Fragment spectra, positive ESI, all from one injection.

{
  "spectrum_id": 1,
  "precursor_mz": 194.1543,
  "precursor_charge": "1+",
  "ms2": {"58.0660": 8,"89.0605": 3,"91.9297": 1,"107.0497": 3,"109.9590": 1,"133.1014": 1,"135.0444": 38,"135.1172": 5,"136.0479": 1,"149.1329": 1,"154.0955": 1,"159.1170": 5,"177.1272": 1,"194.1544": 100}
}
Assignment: Likely formula C12H19NO ([M+H]+, ion C12H20NO+). tR 6.9 min.

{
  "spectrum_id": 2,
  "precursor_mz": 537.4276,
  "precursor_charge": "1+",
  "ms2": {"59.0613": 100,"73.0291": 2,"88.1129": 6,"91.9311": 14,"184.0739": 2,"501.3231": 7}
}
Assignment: Small ions: 88.1129 C5H14N+, 59.0613 C2H7N2+. tR 6.9 min.

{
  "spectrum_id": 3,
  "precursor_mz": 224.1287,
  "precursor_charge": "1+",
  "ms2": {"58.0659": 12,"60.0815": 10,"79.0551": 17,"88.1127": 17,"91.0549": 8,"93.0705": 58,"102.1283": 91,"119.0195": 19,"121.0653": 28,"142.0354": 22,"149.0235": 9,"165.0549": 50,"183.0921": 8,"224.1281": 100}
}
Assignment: The ion is C12H18NO3+. Estimated probability 1.00. tR 6.9 min.
Assigned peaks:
  58.0659 C3H8N+ (loss of C9H10O3)
  60.0815 C3H10N+ (loss of C9H8O3)
  79.0551 C6H7+ (loss of C6H11NO3)
  88.1127 C5H14N+ (loss of C7H4O3)
  91.0549 C7H7+ (loss of C5H11NO3)
  93.0705 C7H9+ (loss of C5H9NO3)
  121.0653 C8H9O+ (loss of C4H9NO2)
  165.0549 C9H9O3+ (loss of C3H9N)
  224.1281 C12H18NO3+ precursor

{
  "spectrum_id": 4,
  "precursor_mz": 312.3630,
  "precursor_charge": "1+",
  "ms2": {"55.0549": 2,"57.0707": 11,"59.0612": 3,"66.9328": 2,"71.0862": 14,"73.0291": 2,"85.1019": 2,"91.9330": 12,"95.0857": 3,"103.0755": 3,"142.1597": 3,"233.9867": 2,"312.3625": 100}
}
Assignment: Likely formula C21H45N ([M+H]+, ion C21H46N+). Likely class: Organonitrogen compounds. Estimated probability 0.79. tR 7.0 min.
Assigned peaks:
  55.0549 C4H7+
  57.0707 C4H9+
  71.0862 C5H11+
  85.1019 C6H13+
  142.1597 C9H20N+ (loss of C12H26)
  312.3625 C21H46N+ precursor

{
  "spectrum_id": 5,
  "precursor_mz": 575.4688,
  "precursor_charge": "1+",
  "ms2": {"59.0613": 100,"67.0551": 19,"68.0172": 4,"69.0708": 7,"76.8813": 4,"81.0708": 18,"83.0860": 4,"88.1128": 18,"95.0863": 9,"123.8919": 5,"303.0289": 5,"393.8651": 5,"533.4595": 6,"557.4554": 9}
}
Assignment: Ion formula probably C36H63O5+. Some main peaks are unassigned, so the spectrum may be mixed. tR 7.0 min.

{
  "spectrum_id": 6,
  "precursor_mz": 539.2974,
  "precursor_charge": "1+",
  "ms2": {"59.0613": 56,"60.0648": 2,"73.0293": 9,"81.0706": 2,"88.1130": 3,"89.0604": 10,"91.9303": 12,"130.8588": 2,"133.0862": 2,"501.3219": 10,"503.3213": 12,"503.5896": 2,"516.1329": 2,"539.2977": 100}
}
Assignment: Mass differences fit HCl to 503.3213. Small ions: 89.0604 C4H9O2+, 88.1130 C5H14N+, 73.0293 C3H5O2+, 59.0613 C2H7N2+. tR 7.0 min.

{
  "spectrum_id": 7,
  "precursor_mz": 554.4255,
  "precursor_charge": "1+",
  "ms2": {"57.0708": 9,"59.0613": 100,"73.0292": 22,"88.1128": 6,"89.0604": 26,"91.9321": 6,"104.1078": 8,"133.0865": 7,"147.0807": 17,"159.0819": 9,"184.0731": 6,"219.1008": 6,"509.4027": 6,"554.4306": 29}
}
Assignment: Small ions: 104.1078 C5H14NO+, 89.0604 C4H9O2+, 88.1128 C5H14N+, 73.0292 C3H5O2+, 59.0613 C2H7N2+, 57.0708 C4H9+. tR 7.0 min.

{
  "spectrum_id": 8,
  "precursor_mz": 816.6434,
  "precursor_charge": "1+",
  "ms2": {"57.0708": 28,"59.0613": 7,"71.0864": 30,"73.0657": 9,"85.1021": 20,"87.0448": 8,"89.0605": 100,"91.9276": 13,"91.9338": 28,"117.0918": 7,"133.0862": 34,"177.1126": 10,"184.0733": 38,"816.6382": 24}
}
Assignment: Small ions: 89.0605 C4H9O2+, 87.0448 C4H7O2+, 85.1021 C6H13+, 71.0864 C5H11+, 59.0613 C2H7N2+, 57.0708 C4H9+. tR 7.0 min.

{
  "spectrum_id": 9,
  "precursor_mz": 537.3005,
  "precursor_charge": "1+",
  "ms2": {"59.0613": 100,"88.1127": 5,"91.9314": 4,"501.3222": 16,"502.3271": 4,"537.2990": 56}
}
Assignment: Small ions: 88.1127 C5H14N+, 59.0613 C2H7N2+. tR 7.0 min.

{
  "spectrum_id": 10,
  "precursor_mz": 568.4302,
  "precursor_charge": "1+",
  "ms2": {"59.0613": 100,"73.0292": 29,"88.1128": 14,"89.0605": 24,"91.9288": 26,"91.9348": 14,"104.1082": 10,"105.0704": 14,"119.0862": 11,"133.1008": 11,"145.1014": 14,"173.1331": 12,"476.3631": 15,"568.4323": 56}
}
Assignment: Small ions: 119.0862 C9H11+, 105.0704 C8H9+, 104.1082 C5H14NO+, 89.0605 C4H9O2+, 88.1128 C5H14N+, 73.0292 C3H5O2+, 59.0613 C2H7N2+. Tentative formulas, best first: C31H58N3O6+, score 0.10. tR 7.1 min.

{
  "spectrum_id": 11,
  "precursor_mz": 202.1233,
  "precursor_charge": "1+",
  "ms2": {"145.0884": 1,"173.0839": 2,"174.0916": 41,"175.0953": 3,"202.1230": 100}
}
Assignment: Tentatively 6-ethoxy-2,4-dimethylquinoline, CCOc1ccc2nc(C)cc(C)c2c1 (C13H15NO, [M+H]+). Estimated probability 0.66. tR 7.1 min.
Ranked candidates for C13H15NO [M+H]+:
  66% 6-ethoxy-2,4-dimethylquinoline, CCOc1ccc2nc(C)cc(C)c2c1
  34% other
Assigned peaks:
  174.0916 C11H12NO+ (loss of C2H4)
  202.1230 C13H16NO+ precursor

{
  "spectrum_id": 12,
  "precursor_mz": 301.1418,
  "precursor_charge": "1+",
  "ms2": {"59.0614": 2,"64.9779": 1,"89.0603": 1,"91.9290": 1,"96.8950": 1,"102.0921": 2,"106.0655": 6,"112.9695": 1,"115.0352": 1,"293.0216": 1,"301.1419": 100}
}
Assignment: Small ions: 106.0655 C7H8N+, 89.0603 C4H9O2+, 59.0614 C2H7N2+. tR 7.1 min.

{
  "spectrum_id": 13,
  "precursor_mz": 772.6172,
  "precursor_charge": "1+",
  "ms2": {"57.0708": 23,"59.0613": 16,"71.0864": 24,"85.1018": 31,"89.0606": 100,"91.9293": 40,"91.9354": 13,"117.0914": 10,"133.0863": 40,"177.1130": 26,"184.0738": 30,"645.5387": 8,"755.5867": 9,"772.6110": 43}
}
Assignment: Small ions: 89.0606 C4H9O2+, 85.1018 C6H13+, 71.0864 C5H11+, 59.0613 C2H7N2+, 57.0708 C4H9+. tR 7.1 min.

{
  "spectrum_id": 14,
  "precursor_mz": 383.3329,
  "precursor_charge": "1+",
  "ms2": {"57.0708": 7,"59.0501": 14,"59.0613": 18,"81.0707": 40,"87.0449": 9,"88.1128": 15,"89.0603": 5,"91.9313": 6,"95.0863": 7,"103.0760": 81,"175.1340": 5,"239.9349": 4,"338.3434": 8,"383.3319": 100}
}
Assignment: Ion formula probably C27H43O+. The call may need more than this one scan. tR 7.1 min.

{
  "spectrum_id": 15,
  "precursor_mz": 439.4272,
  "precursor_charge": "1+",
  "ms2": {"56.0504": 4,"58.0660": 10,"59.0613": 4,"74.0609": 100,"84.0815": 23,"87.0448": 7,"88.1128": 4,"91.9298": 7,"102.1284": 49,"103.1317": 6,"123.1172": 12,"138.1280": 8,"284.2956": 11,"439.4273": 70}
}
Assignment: [M+H]+ of C27H54N2O2; a weak lead is CCCCCCCCCCCCCCCCCC(=O)NC1CC(C)(C)N(O)C(C)(C)C1 or something close to it. Estimated probability 0.57. tR 7.2 min.
Ranked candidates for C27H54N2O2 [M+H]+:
  57% CCCCCCCCCCCCCCCCCC(=O)NC1CC(C)(C)N(O)C(C)(C)C1
  43% other
Assigned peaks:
  58.0660 C3H8N+
  59.0613 C2H7N2+
  74.0609 C3H8NO+
  84.0815 C5H10N+
  87.0448 C4H7O2+
  102.1284 C6H16N+
  123.1172 C9H15+
  138.1280 C9H16N+
  284.2956 C18H38NO+ (loss of C9H17NO)
  439.4273 C27H55N2O2+ precursor

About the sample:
Sample origin: Homo sapiens
MS platform: Q-Exactive
Preparation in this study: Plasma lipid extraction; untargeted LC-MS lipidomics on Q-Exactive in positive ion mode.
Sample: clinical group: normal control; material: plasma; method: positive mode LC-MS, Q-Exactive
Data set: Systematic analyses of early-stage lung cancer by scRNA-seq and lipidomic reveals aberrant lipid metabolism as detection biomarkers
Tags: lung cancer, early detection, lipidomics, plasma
